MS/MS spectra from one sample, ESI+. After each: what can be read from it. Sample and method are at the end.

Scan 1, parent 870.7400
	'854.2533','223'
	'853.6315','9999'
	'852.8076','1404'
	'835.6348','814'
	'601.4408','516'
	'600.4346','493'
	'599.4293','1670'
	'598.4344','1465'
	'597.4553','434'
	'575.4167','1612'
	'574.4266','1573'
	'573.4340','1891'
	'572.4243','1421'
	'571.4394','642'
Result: The ion is C55H98NO6+. What was isolated is the M+2 isotope of that ion. Observed at 26.2 min.

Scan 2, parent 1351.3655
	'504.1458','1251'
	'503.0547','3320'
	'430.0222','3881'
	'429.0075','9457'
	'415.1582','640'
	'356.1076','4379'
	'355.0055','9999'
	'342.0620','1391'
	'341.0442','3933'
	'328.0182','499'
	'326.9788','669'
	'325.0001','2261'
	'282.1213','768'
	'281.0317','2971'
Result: Reads as siloxane background ion. This scan alone may not settle the call. Estimated probability 0.93. Observed at 26.2 min.

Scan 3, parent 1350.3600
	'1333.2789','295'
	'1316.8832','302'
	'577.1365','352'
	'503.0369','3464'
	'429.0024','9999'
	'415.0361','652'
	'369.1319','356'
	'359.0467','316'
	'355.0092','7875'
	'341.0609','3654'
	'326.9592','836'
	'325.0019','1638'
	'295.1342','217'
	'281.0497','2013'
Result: Reads as siloxane background ion. This scan alone may not settle the call. Estimated probability 0.91. Observed at 26.2 min.

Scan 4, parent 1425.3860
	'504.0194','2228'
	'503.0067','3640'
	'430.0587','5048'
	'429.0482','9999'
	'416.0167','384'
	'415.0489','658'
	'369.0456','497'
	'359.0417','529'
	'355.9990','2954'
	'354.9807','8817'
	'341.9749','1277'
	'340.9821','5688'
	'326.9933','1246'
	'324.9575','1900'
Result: Reads as siloxane background ion. This scan alone may not settle the call. Estimated probability 0.93. Observed at 26.5 min.

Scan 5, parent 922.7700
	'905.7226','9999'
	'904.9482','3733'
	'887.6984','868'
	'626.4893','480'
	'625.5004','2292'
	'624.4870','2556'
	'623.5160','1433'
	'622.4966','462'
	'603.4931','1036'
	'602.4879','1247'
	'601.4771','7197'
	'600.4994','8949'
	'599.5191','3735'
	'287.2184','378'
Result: Ion formula probably C59H102NO6+. What was isolated is the M+2 isotope of that ion. Observed at 26.5 min.

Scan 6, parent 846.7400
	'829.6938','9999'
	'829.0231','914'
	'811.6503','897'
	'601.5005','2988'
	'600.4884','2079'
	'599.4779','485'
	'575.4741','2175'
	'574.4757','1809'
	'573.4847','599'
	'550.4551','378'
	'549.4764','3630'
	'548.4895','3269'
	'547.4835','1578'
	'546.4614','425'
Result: Ion formula probably C53H98NO6+. What was isolated is the M+2 isotope of that ion. Observed at 26.5 min.

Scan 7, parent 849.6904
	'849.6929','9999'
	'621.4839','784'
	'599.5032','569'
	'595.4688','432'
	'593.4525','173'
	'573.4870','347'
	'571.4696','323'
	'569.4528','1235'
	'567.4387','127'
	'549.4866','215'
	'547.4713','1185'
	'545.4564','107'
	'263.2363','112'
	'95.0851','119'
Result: Ion formula probably C53H94NaO6+. Observed at 26.6 min.
Peak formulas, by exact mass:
- 849.6929 = C53H94NaO6+ (precursor)
- 621.4839 = C39H66NaO4+
- 599.5032 = C39H67O4+
- 593.4525 = C37H62NaO4+
- 573.4870 = C37H65O4+
- 549.4866 = C35H65O4+
- 547.4713 = C35H63O4+
- 545.4564 = C35H61O4+
- 263.2363 = C18H31O+
- 95.0851 = C7H11+

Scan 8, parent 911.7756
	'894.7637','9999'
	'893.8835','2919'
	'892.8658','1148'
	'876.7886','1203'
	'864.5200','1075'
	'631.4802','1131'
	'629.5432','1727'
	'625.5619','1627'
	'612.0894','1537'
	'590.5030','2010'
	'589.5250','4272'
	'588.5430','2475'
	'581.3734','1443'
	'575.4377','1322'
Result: Ion formula probably C57H103N2O6+. This ion alone may not settle the call. Observed at 26.7 min.

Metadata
Organism or sample type: Homo sapiens
Mass spectrometer: LTQ Velos ETD
Sample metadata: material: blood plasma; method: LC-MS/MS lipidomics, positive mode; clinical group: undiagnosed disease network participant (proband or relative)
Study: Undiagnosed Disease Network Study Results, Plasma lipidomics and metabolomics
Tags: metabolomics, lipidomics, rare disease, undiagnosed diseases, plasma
